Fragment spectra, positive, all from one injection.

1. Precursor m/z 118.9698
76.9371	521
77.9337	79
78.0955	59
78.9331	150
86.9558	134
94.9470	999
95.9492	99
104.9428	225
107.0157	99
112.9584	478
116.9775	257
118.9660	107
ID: Reads as inorganic or metal-containing ion. Estimated probability 0.80. Eluted at 568 s.

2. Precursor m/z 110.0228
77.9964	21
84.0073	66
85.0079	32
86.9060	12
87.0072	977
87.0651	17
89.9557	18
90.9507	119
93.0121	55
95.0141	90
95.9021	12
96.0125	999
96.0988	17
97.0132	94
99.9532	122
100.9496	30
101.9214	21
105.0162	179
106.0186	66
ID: Formula: undetermined. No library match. Eluted at 585 s.

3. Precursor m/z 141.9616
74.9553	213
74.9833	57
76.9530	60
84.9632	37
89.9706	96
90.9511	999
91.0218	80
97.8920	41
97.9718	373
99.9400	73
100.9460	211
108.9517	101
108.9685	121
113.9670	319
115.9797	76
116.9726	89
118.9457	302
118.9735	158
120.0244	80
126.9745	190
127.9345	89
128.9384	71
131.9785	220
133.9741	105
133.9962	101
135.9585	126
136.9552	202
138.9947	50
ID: Reads as inorganic or metal-containing ion. A better scan would help confirm this. Estimated probability 0.78. Eluted at 585 s.

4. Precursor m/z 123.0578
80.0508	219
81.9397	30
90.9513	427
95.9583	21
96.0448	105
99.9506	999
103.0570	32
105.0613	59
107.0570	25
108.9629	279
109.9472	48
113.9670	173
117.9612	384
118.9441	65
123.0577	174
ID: Losses from the precursor: HNCO to 80.0508. Formula: undetermined. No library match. Eluted at 578 s.

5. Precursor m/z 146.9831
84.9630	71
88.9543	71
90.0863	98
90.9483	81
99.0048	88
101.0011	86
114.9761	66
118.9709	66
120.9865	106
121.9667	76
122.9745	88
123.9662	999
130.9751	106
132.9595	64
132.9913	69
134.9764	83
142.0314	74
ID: Reads as inorganic or metal-containing ion. A better scan would help confirm this. Estimated probability 0.54. Eluted at 586 s.

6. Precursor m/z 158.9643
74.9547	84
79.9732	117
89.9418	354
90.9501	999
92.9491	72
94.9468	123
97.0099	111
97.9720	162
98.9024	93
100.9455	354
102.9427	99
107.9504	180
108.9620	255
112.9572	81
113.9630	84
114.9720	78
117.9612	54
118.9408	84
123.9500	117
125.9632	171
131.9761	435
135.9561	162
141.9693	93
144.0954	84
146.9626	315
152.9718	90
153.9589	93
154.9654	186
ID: Reads as inorganic or metal-containing ion. Estimated probability 0.80. Eluted at 580 s.

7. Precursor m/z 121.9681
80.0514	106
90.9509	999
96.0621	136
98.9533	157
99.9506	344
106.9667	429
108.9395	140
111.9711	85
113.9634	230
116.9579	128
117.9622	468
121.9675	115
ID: Reads as inorganic or metal-containing ion. A better scan would help confirm this. Estimated probability 0.63. Eluted at 577 s.

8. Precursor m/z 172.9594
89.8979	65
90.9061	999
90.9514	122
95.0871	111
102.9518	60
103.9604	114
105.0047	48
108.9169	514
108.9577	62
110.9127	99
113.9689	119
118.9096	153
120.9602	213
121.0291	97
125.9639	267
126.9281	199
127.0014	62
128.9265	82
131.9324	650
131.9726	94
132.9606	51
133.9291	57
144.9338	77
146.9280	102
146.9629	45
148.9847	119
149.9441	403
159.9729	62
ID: Reads as inorganic or metal-containing ion. Estimated probability 0.80. Eluted at 576 s.

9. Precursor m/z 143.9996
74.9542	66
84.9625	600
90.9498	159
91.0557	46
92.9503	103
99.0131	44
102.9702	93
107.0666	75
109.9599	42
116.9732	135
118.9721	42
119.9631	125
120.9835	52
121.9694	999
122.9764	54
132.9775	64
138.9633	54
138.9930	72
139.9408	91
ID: Reads as inorganic or metal-containing ion. Estimated probability 0.80. Eluted at 586 s.

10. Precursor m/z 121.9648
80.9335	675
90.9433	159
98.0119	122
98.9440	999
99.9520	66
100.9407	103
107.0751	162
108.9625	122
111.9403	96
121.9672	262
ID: Reads as inorganic or metal-containing ion. Estimated probability 0.80. Eluted at 567 s.

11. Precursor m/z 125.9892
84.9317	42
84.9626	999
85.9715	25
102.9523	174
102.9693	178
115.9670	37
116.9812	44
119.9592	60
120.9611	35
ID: Reads as inorganic or metal-containing ion. Estimated probability 0.80. Eluted at 583 s.

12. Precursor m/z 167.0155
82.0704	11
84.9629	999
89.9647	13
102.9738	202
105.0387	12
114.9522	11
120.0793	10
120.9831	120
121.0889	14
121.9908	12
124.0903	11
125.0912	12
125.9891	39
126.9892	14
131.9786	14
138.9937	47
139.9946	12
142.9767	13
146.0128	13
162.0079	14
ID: Reads as inorganic or metal-containing ion. Estimated probability 0.80. Eluted at 584 s.

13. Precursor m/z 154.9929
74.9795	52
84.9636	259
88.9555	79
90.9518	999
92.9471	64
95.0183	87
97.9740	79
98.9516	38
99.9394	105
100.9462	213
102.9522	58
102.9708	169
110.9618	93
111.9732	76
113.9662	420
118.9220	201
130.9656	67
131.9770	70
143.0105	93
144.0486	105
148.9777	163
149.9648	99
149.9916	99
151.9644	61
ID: Reads as inorganic or metal-containing ion. A better scan would help confirm this. Estimated probability 0.74. Eluted at 590 s.

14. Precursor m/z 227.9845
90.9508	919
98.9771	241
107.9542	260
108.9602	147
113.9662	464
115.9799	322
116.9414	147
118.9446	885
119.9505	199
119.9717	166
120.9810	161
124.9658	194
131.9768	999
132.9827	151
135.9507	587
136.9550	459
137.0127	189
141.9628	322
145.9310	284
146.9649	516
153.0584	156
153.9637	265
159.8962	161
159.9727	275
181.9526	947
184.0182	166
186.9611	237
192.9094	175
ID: Reads as inorganic or metal-containing ion. A better scan would help confirm this. Estimated probability 0.78. Eluted at 598 s.

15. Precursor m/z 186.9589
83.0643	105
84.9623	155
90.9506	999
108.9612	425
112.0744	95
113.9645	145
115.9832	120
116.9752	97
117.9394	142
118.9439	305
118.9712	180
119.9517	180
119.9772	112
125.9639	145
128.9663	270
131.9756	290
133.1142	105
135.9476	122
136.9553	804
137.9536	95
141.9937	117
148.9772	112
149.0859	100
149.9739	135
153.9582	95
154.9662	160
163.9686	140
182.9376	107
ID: Reads as inorganic or metal-containing ion. Estimated probability 0.80. Eluted at 598 s.

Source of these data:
Listed for the study as a whole: Mus musculus, Leishmania major
Acquired on: maXis
Title: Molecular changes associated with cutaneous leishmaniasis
